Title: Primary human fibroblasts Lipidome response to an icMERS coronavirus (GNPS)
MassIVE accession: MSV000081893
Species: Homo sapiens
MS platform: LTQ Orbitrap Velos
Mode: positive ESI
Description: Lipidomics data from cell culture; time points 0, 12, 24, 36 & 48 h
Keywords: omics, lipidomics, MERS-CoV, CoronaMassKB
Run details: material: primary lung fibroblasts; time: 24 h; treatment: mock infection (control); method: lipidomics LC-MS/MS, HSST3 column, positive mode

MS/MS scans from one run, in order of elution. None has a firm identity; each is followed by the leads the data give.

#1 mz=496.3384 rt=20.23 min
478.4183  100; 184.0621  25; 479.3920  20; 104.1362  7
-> Ion formula C24H51NO7P+; adduct and structure open. This scan alone may not settle the call. Much of the strong signal is not assigned to this ion.

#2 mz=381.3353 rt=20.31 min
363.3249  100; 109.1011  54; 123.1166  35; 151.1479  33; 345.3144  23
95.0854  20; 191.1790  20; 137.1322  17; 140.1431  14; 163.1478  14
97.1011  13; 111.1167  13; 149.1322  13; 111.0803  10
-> Ion C24H45O3+, likely [M+H]+ of C24H44O3; structure open. Confidence 0.81.

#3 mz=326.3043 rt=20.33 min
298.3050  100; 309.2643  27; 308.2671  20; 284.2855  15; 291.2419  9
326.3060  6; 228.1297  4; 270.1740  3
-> Tentative composition C20H40NO2+. This scan alone may not settle the call.

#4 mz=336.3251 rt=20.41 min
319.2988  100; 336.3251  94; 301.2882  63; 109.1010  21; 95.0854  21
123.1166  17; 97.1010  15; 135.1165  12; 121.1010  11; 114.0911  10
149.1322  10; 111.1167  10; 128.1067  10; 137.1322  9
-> A weak lead: FA 22:2 amide, C22H41NO, [M+H]+. Confidence 0.81.

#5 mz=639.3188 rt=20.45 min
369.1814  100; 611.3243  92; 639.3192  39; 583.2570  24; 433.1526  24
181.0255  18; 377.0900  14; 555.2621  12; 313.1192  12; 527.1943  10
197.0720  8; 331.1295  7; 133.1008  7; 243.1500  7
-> Ranked ion formulas (unconfirmed): C33H53O8P2+ (100% of fragment height). The first would be C33H52O8P2 as [M+H]+. Losses from the precursor: CO to 611.3243, C4H8 to 583.2570. Small ions: 133.1008 C10H13+.

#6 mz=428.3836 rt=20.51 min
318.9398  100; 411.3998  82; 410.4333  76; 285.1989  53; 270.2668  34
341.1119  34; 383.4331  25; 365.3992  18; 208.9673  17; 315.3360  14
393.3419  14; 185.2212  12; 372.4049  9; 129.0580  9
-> Tentative composition C24H50N3O3+. This scan alone may not settle the call. Much of the strong signal is not assigned to this ion.

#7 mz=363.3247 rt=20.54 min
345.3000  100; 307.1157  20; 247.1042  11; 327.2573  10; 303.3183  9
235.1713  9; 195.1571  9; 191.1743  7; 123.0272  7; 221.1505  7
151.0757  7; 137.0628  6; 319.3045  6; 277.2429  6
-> Tentative composition C24H43O2+. This scan alone may not settle the call. Much of the strong signal is not assigned to this ion.

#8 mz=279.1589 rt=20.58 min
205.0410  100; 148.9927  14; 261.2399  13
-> Ion formula C16H23O4+; adduct and structure open. This scan alone may not settle the call. Much of the strong signal is not assigned to this ion.

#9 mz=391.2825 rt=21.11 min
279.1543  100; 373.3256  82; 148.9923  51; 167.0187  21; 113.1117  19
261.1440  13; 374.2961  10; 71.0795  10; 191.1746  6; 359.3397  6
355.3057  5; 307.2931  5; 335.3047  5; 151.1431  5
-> Tentative composition C24H39O4+. Much of the strong signal is not assigned to this ion.

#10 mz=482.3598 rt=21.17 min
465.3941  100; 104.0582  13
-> Ion formula C24H53NO6P+; adduct and structure open. This scan alone may not settle the call. Much of the strong signal is not assigned to this ion.

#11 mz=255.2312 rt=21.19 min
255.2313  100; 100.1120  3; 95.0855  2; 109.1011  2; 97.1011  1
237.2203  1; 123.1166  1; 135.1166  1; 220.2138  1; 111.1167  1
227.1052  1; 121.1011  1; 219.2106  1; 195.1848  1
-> Ion formula C16H31O2+; adduct and structure open. Confidence 1.00.

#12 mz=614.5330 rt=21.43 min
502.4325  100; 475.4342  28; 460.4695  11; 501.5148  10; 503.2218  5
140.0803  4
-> Reads as inorganic or metal-containing ion. This scan alone may not settle the call. Confidence 0.78.

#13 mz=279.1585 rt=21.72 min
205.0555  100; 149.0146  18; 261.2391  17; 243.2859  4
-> Ion formula C16H23O4+; adduct and structure open. This scan alone may not settle the call. Much of the strong signal is not assigned to this ion.

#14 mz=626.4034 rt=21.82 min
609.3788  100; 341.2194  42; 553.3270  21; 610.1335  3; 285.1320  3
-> Ion formula C37H56NO7+; adduct and structure open. Class: Benzene and substituted derivatives. This scan alone may not settle the call. Confidence 0.93.

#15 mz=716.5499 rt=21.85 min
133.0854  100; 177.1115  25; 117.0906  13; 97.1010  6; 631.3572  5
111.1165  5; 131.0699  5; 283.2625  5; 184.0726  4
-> Tentatively CCCCCCCCCCCCCCOCCOCCOCCOCCOCCOCCOCCOCCOCCOCCOCCO or a related isomer (C36H74O12, [M+NH4]+). Confidence 0.52.
Chance of each structure for C36H74O12 [M+NH4]+: CCCCCCCCCCCCCCOCCOCCOCCOCCOCCOCCOCCOCCOCCOCCOCCO, p=0.45; other, p=0.55
